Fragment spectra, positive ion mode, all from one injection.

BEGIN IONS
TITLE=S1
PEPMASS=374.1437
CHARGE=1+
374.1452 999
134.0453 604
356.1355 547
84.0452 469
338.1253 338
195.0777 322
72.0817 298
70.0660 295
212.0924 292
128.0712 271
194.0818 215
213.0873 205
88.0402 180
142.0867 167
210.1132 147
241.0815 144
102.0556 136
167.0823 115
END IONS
Precursor loses H2O to 356.1355, 2 H2O to 338.1253, C6H10O5 to 212.0924, C6H12O6 to 194.0818. Small ions: 167.0823 C8H11N2O2+, 142.0867 C7H12NO2+, 128.0712 C6H10NO2+, 102.0556 C4H8NO2+, 88.0402 C3H6NO2+, 84.0452 C4H6NO+, 72.0817 C4H10N+, 70.0660 C4H8N+. Ranked ion formulas (unconfirmed): C15H21N5NaO5+ (100% of fragment height). RT 4.7 min.

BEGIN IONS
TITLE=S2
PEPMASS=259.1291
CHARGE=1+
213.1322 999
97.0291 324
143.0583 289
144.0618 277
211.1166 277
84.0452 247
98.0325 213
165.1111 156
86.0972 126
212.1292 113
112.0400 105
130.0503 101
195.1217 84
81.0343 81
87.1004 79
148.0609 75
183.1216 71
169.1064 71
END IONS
Small ions: 130.0503 C5H8NO3+, 112.0400 C5H6NO2+, 97.0291 C5H5O2+, 86.0972 C5H12N+, 84.0452 C4H6NO+, 81.0343 C5H5O+. RT 4.7 min.

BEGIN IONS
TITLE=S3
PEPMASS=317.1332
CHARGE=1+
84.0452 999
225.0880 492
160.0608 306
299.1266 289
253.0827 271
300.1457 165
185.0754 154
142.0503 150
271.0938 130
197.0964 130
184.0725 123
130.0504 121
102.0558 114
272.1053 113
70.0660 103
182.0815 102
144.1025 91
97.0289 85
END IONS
Precursor loses C2H6O to 271.0938. Small ions: 144.1025 C7H14NO2+, 142.0503 C6H8NO3+, 130.0504 C5H8NO3+, 102.0558 C4H8NO2+, 97.0289 C5H5O2+, 84.0452 C4H6NO+, 70.0660 C4H8N+. Ranked ion formulas (unconfirmed): C13H21N2O7+ (68% of fragment height). RT 4.7 min.

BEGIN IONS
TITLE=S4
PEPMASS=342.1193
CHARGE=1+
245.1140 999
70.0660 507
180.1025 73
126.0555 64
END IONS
Small ions: 126.0555 C6H8NO2+, 70.0660 C4H8N+. RT 4.7 min.

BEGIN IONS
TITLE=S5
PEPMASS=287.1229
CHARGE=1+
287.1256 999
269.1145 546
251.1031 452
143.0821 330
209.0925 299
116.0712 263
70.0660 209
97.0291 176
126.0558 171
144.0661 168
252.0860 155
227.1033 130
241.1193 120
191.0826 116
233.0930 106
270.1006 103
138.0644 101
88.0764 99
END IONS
Precursor loses H2O to 269.1145, H2O + NH3 to 252.0860, 2 H2O to 251.1031, C2H4O2 to 227.1033. Ranked ion formulas (unconfirmed): C12H19N2O6+ (88% of fragment height). If right, neutral C12H18N2O6, [M+H]+. Assuming C12H19N2O6+: fragments: 269.1145 C12H17N2O5+, 251.1031 C12H15N2O4+, 241.1193 C11H17N2O4+, 233.0930 C12H13N2O3+, 227.1033 C10H15N2O4+, 209.0925 C10H13N2O3+, 191.0826 C10H11N2O2+, 144.0661 C6H10NO3+, 143.0821 C6H11N2O2+, 126.0558 C6H8NO2+, 116.0712 C5H10NO2+, 97.0291 C5H5O2+, 88.0764 C4H10NO+, 70.0660 C4H8N+. RT 4.7 min.

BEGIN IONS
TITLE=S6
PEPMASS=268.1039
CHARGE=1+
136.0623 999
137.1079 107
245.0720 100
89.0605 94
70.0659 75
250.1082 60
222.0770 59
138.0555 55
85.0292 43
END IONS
[M+H]+ of C10H13N5O4, probably Adenosine, Nc1ncnc2c1ncn2C1OC(CO)C(O)C1O. (p = 0.78). RT 4.7 min.
Assigned peaks: 138.0555 C7H8NO2+; 137.1079 C8H13N2+; 136.0623 C5H6N5+ protonated adenine; 89.0605 C4H9O2+; 85.0292 C4H5O2+; 70.0659 C4H8N+
Chance of each structure for C10H13N5O4 [M+H]+: Adenosine, Nc1ncnc2c1ncn2C1OC(CO)C(O)C1O, p=0.78; other, p=0.22

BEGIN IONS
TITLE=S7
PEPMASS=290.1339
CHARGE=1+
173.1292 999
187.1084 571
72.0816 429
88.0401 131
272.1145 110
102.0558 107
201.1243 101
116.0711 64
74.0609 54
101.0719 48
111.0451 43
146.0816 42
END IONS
Small ions: 173.1292 C8H17N2O2+, 116.0711 C5H10NO2+, 102.0558 C4H8NO2+, 88.0401 C3H6NO2+, 74.0609 C3H8NO+, 72.0816 C4H10N+. Ranked ion formulas (unconfirmed): C11H20N3O6+ (95% of fragment height). RT 4.7 min.

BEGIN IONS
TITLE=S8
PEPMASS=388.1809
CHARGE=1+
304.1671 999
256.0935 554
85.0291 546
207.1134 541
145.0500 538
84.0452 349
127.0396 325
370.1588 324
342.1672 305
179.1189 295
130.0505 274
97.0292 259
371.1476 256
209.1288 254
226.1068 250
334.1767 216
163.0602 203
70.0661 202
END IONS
Small ions: 130.0505 C5H8NO3+, 127.0396 C6H7O3+, 97.0292 C5H5O2+, 85.0291 C4H5O2+, 84.0452 C4H6NO+, 70.0661 C4H8N+. RT 4.7 min.

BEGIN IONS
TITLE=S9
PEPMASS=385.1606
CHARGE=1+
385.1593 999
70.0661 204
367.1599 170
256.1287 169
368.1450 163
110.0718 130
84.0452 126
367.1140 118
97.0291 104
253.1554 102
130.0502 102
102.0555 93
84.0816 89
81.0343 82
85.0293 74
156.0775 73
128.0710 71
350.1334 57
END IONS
Small ions: 156.0775 C6H10N3O2+, 130.0502 C5H8NO3+, 128.0710 C6H10NO2+, 110.0718 C5H8N3+, 102.0555 C4H8NO2+, 97.0291 C5H5O2+, 85.0293 C4H5O2+, 84.0816 C5H10N+, 84.0452 C4H6NO+, 81.0343 C5H5O+, 70.0661 C4H8N+. RT 4.7 min.

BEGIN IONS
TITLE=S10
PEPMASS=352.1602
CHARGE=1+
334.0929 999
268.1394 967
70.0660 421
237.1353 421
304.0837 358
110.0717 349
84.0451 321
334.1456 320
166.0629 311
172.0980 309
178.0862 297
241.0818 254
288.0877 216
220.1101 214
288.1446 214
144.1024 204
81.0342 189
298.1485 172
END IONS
Precursor loses CH2O2 + H2O to 288.1446, C6H12O6 to 172.0980. Small ions: 172.0980 C8H14NO3+, 144.1024 C7H14NO2+, 110.0717 C5H8N3+, 84.0451 C4H6NO+, 81.0342 C5H5O+, 70.0660 C4H8N+. RT 4.7 min.

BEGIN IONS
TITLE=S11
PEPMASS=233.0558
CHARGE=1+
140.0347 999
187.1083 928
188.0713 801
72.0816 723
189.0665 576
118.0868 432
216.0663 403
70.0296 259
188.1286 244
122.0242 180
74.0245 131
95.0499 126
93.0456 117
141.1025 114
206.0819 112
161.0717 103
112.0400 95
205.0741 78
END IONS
Precursor loses CO2 to 189.0665. Small ions: 140.0347 C6H6NO3+, 112.0400 C5H6NO2+, 95.0499 C6H7O+, 93.0456 C5H5N2+, 74.0245 C2H4NO2+, 70.0296 C3H4NO+. RT 4.7 min.

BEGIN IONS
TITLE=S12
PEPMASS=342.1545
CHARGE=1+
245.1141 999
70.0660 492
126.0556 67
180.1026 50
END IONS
Small ions: 126.0556 C6H8NO2+, 70.0660 C4H8N+. RT 4.7 min.

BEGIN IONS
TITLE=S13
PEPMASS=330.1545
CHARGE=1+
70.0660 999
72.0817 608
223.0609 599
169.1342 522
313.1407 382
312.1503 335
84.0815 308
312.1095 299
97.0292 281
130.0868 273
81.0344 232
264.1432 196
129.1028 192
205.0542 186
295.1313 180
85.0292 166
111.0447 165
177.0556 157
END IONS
Small ions: 169.1342 C9H17N2O+, 130.0868 C6H12NO2+, 129.1028 C6H13N2O+, 111.0447 C6H7O2+, 97.0292 C5H5O2+, 85.0292 C4H5O2+, 84.0815 C5H10N+, 81.0344 C5H5O+, 72.0817 C4H10N+, 70.0660 C4H8N+. Ranked ion formulas (unconfirmed): C15H24NO7+ (54% of fragment height). RT 4.7 min.

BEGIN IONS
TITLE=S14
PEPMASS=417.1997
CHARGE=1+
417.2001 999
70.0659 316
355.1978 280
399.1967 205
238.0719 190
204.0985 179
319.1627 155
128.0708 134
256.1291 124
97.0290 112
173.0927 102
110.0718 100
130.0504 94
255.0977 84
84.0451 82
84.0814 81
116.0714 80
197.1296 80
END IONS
Small ions: 173.0927 C7H13N2O3+, 130.0504 C5H8NO3+, 116.0714 C5H10NO2+, 110.0718 C5H8N3+, 97.0290 C5H5O2+, 84.0814 C5H10N+, 84.0451 C4H6NO+, 70.0659 C4H8N+. RT 4.7 min.

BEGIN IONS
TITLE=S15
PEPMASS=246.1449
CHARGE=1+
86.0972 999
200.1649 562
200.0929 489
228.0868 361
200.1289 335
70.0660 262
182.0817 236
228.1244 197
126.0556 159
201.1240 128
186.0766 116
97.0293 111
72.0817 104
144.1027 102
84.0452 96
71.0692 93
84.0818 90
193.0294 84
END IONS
Ion formula probably C10H20N3O4+. This ion alone may not settle the call. (p = 0.64). RT 4.7 min.
Assigned peaks: 201.1240 C9H17N2O3+ (CH3NO lost); 200.0929 C9H14NO4+ (CH6N2 lost); 186.0766 C8H12NO4+ (C2H8N2 lost); 182.0817 C9H12NO3+ (CH8N2O lost); 144.1027 C7H14NO2+; 126.0556 C6H8NO2+; 97.0293 C5H5O2+; 86.0972 C5H12N+; 84.0818 C5H10N+; 84.0452 C4H6NO+; 72.0817 C4H10N+; 70.0660 C4H8N+

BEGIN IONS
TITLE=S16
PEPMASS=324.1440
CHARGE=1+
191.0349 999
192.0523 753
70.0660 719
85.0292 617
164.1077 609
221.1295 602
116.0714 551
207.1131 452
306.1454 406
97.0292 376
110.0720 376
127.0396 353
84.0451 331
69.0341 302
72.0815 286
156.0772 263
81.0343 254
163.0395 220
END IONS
Small ions: 164.1077 C10H14NO+, 156.0772 C6H10N3O2+, 127.0396 C6H7O3+, 116.0714 C5H10NO2+, 110.0720 C5H8N3+, 97.0292 C5H5O2+, 85.0292 C4H5O2+, 84.0451 C4H6NO+, 81.0343 C5H5O+, 72.0815 C4H10N+, 70.0660 C4H8N+, 69.0341 C4H5O+. RT 4.7 min.

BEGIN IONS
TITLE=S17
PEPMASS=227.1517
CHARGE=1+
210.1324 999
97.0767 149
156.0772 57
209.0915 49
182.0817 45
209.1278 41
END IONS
Small ions: 156.0772 C6H10N3O2+, 97.0767 C5H9N2+. RT 4.7 min.

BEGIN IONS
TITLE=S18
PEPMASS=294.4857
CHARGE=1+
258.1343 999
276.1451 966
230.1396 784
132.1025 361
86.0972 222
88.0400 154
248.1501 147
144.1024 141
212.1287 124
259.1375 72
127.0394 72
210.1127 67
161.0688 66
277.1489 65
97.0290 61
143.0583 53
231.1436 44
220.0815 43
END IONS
Small ions: 88.0400 C3H6NO2+, 86.0972 C5H12N+. RT 4.7 min.

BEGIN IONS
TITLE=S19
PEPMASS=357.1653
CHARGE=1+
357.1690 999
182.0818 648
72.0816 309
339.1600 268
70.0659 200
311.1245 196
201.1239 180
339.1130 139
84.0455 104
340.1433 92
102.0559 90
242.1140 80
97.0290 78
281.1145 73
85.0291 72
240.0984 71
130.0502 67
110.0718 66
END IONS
Precursor loses C2H6O to 311.1245. Small ions: 130.0502 C5H8NO3+, 110.0718 C5H8N3+, 102.0559 C4H8NO2+, 97.0290 C5H5O2+, 85.0291 C4H5O2+, 72.0816 C4H10N+, 70.0659 C4H8N+. RT 4.7 min.

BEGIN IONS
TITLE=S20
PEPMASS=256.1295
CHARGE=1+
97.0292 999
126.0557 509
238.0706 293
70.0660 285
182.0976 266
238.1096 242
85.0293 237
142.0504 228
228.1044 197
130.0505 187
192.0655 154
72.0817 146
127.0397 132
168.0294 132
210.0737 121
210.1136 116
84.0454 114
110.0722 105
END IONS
Precursor loses C6H10O4 to 110.0722. Ranked ion formulas (unconfirmed): C11H18N3O4+ (70% of fragment height). If right, neutral C11H17N3O4, [M+H]+. Assuming C11H18N3O4+: peaks explained: 192.0655 C10H10NO3+, 168.0294 C7H6NO4+, 142.0504 C6H8NO3+, 130.0505 C5H8NO3+, 127.0397 C6H7O3+, 126.0557 C6H8NO2+, 110.0722 C5H8N3+, 97.0292 C5H5O2+, 85.0293 C4H5O2+, 84.0454 C4H6NO+, 72.0817 C4H10N+, 70.0660 C4H8N+. RT 4.7 min.

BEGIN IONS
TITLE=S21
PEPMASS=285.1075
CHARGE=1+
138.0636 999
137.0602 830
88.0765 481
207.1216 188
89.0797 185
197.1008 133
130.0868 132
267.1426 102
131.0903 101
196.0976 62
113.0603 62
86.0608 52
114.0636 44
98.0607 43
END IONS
Ion formula probably C12H17N2O6+. This ion alone may not settle the call. (p = 0.80). RT 4.7 min.
Assigned peaks: 196.0976 C10H14NO3+ (C2H3NO3 lost); 137.0602 C8H9O2+; 130.0868 C6H12NO2+; 113.0603 C6H9O2+; 98.0607 C5H8NO+; 88.0765 C4H10NO+; 86.0608 C4H8NO+

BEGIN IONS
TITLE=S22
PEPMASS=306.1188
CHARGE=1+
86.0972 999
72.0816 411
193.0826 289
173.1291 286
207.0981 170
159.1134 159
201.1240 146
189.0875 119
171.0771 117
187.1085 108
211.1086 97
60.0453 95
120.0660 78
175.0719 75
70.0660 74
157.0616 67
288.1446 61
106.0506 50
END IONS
Ion formula probably C12H20NO8+. The call may need more than this one scan. (p = 0.58). RT 4.7 min.
Assigned peaks: 120.0660 C4H10NO3+; 106.0506 C3H8NO3+; 86.0972 C5H12N+; 72.0816 C4H10N+; 70.0660 C4H8N+; 60.0453 C2H6NO+
Chance of each structure for C12H19NO8 [M+H]+: CC(C)CC(NC(=O)C(O)(CC(=O)O)CC(=O)O)C(=O)O (in silico), p=0.06; CC(C)CC(NC(=O)CC(O)(CC(=O)O)C(=O)O)C(=O)O (in silico), p=0.04; other, p=0.90

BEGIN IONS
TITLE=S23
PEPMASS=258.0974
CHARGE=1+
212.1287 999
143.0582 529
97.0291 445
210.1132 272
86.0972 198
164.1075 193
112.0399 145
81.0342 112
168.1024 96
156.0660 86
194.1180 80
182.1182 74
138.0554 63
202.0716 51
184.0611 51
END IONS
Ion formula probably C11H16NO6+. This ion alone may not settle the call. (p = 0.55). RT 4.7 min.
Assigned peaks: 202.0716 C8H12NO5+ (C3H4O lost); 184.0611 C8H10NO4+ (C3H6O2 lost); 168.1024 C9H14NO2+ (C2H2O4 lost); 156.0660 C7H10NO3+; 138.0554 C7H8NO2+; 112.0399 C5H6NO2+; 97.0291 C5H5O2+; 86.0972 C5H12N+; 81.0342 C5H5O+

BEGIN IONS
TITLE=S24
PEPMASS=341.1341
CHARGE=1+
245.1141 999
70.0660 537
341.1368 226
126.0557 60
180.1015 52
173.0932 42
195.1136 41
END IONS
Ranked ion formulas (unconfirmed): C15H21N2O7+ (82% of fragment height). If right, neutral C15H20N2O7, [M+H]+. Assuming C15H21N2O7+: peaks explained: 245.1141 C10H17N2O5+, 195.1136 C10H15N2O2+, 173.0932 C7H13N2O3+, 126.0557 C6H8NO2+, 70.0660 C4H8N+. RT 4.7 min.

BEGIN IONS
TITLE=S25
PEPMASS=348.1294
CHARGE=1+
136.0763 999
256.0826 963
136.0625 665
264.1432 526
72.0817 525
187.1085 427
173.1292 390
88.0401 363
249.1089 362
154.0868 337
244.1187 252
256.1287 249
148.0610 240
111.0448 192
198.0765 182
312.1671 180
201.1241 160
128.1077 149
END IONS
Small ions: 173.1292 C8H17N2O2+, 154.0868 C8H12NO2+, 136.0763 C8H10NO+, 136.0625 C5H6N5+, 128.1077 C7H14NO+, 111.0448 C6H7O2+, 88.0401 C3H6NO2+, 72.0817 C4H10N+. RT 4.7 min.

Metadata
Source given for the study: cereal vinegar sediment (food)
Acquired on: Q Exactive HF-X
Sample: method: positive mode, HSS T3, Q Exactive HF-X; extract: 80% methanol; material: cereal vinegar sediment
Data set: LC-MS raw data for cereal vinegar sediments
